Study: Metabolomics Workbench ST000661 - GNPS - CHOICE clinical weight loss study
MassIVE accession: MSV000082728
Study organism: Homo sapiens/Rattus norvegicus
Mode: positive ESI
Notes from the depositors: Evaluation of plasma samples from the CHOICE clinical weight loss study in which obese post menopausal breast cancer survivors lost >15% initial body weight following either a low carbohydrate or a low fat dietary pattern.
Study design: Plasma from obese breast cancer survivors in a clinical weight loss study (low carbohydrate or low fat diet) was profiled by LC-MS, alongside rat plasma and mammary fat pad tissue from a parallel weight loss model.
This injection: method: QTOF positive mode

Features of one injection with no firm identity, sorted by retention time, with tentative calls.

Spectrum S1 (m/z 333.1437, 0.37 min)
96.9236 7
122.0642 4
135.0027 7
136.0909 3
148.0739 5
162.0942 10
169.0978 4 C8H13N2O2+ (loss of C9H8O3)
172.0738 9
174.1053 3 C12H14O+•
188.0719 6 C11H10NO2+ (loss of C6H11NO3)
191.0813 4 C10H11N2O2+ (loss of C7H10O3)
214.8354 5
215.1150 4
216.1047 6
227.1146 3 C11H17NO4+•
229.0997 4
231.1117 4
232.1196 6
241.0962 13 C14H13N2O2+ (loss of C3H8O3)
255.1114 25 C12H17NO5+•
269.1201 5
273.1064 9
274.1204 14 C16H18O4+•
274.8522 4
274.9637 4
283.1098 11 C16H15N2O3+ (loss of CH6O2)
287.1403 6 C16H19N2O3+ (loss of CH2O2)
291.1331 4 C15H19N2O4+ (loss of C2H2O)
297.1131 6
301.1187 21 C16H17N2O4+ (loss of CH4O)
315.0977 3
315.1250 9
315.1388 3
316.1230 5
316.1407 14 C17H20N2O4+•
333.1435 100 C17H21N2O5+ (precursor)
Which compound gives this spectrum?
Tentative composition C17H21N2O5+. Possibly formed in the source. Estimated probability 0.71.

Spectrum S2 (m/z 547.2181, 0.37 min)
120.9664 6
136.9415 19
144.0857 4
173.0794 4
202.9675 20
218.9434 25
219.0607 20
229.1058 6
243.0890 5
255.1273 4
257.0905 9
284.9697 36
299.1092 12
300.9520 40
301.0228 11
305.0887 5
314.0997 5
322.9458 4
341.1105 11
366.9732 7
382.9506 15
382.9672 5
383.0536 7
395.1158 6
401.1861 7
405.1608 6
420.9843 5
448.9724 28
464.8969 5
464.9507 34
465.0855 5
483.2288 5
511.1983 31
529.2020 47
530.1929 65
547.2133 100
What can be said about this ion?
Precursor loses NH3 to 530.1929, 2 H2O to 511.1983. Formula: undetermined. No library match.

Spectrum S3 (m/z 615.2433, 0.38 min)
112.8976 3
202.9713 2
204.9746 3 C4HN2O8+
227.1172 2 C14H15N2O+
255.1151 2 C15H15N2O2+
268.9963 2
269.1319 4 C21H17+
283.1075 3 C16H15N2O3+
284.9739 4
286.1301 2 C13H20NO6+
286.9711 7
287.0664 10 C14H11N2O5+
287.1420 4
294.8734 3
297.1211 5 C12H17N4O5+
299.1058 2
299.1383 8 C17H19N2O3+
300.9473 2
301.1174 4 C16H17N2O4+
315.1330 15 C17H19N2O4+
319.0149 4
352.8828 2
352.9576 4
369.0471 3 C16H9N4O7+
369.0722 2 C18H13N2O7+
391.1093 2 C25H15N2O3+
450.9616 3
450.9809 4
451.0762 12
456.9157 2
509.2238 3
516.8337 2
524.2129 12
525.2064 2 C31H29N2O6+ (loss of C2H6N2O2)
597.2335 35 C33H33N4O7+ (loss of H2O)
615.2426 100 C33H35N4O8+ (precursor)
What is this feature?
Tentative composition C33H35N4O8+. Estimated probability 0.88.
Possible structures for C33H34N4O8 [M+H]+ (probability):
COc1cc(-c2ccc(N3CCCN(c4ccc(-c5cc(OC)c(C(=O)O)c(OC)c5)cn4)CC3)nc2)cc(OC)c1C(=O)O: 0.35
other: 0.65

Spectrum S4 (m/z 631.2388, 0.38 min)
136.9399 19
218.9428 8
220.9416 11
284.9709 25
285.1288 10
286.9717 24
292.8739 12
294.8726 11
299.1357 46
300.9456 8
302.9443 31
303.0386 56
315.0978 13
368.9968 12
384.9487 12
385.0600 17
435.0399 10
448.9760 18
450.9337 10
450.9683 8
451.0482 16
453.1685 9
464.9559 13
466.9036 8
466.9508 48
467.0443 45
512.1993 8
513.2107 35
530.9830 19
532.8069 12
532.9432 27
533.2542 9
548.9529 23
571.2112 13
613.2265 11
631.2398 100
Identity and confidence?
Tentative composition C33H35N4O9+.

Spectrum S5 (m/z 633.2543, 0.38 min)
206.9812 1
240.0921 1
241.0956 1
255.1122 4 C15H15N2O2+
283.1079 3 C16H15N2O3+
285.1241 1 C16H17N2O3+
294.8721 1
294.9305 1
299.1387 9 C17H19N2O3+
300.1431 1
301.1154 12 C11H17N4O6+
302.9403 1
303.1352 2 C16H19N2O4+
305.0374 1
308.8552 1
315.1329 4 C17H19N2O4+
317.1082 1
319.0117 2
319.1303 2 C16H19N2O5+
333.1465 15 C17H21N2O5+
355.0693 1 C16H11N4O6+
425.1385 1 C27H21O5+
429.1671 1 C22H25N2O7+
443.1444 3 C22H23N2O8+ (loss of C11H14N2O)
453.0111 1
453.1859 1 C21H29N2O9+ (loss of C12H8N2)
514.2142 1
515.2280 1
524.2160 1
534.9050 2
597.2328 2 C33H33N4O7+ (loss of 2 H2O)
597.2650 1
615.2396 4
616.2503 2 C33H36N4O8+•
631.2578 1
633.2523 100 C33H37N4O9+ (precursor)
What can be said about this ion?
Likely formula C33H36N4O9 ([M+H]+, ion C33H37N4O9+). Class: Tetrapyrroles and derivatives. Estimated probability 0.89.

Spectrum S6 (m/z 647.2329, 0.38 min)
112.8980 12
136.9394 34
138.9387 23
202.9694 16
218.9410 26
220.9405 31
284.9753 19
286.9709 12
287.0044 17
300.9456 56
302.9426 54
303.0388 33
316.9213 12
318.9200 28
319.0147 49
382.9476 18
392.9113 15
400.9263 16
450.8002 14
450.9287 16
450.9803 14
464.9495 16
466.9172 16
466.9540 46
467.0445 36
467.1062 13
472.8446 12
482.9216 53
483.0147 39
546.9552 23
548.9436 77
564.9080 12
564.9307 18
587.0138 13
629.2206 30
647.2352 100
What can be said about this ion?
Tentative composition C30H40NaO14+. This scan alone may not settle the call.

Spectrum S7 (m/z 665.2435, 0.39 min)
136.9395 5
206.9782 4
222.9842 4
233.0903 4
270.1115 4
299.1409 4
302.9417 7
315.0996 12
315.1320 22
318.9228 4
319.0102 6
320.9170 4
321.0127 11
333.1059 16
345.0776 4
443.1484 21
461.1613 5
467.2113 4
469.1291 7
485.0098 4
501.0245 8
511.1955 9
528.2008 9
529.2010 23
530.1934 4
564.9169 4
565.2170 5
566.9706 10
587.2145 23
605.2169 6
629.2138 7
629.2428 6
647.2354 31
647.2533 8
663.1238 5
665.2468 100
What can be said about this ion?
Precursor loses H2O to 647.2354. Ranked ion formulas (unconfirmed): C33H37N4O11+, score 0.15. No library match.

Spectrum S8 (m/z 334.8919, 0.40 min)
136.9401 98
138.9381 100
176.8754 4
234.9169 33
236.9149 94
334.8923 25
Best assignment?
Reads as inorganic or metal-containing ion. Estimated probability 0.80.

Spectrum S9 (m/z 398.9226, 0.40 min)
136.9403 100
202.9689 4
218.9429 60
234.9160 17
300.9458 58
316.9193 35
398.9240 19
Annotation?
Reads as inorganic or metal-containing ion. Estimated probability 0.80.

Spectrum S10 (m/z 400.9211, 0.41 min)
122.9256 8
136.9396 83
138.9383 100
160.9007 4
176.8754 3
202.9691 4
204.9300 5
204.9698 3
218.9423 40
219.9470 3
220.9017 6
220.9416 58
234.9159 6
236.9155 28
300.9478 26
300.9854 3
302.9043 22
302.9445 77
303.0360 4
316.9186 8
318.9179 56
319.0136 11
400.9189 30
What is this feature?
Reads as inorganic or metal-containing ion. Estimated probability 0.80.

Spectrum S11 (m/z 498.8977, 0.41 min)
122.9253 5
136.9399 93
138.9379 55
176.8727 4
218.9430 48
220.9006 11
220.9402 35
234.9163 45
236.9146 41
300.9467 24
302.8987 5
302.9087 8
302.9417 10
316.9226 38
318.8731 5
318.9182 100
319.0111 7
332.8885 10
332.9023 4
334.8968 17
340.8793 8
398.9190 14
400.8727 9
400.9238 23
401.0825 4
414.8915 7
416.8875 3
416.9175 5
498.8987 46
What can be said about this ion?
Reads as inorganic or metal-containing ion. Estimated probability 0.80.

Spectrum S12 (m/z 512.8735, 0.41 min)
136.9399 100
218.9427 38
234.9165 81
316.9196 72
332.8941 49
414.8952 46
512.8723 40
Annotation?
Reads as inorganic or metal-containing ion. Estimated probability 0.80.

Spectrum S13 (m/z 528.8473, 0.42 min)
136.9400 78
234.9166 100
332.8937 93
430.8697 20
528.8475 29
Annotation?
Reads as inorganic or metal-containing ion. Estimated probability 0.80.

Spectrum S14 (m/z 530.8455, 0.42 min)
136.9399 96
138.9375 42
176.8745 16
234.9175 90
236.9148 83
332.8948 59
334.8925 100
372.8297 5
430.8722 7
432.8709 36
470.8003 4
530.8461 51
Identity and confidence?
Reads as inorganic or metal-containing ion. Estimated probability 0.80.

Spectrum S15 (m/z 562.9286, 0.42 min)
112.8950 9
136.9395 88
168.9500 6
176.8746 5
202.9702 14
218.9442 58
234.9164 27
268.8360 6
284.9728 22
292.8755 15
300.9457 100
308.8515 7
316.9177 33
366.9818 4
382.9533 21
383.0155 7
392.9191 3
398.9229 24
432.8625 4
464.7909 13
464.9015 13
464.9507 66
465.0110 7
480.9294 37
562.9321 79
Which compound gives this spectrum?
Reads as inorganic or metal-containing ion. Estimated probability 0.80.

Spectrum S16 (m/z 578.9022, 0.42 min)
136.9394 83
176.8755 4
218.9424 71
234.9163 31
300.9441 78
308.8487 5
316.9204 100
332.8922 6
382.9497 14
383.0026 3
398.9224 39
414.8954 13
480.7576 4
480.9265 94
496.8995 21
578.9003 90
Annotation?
Reads as inorganic or metal-containing ion. Estimated probability 0.80.
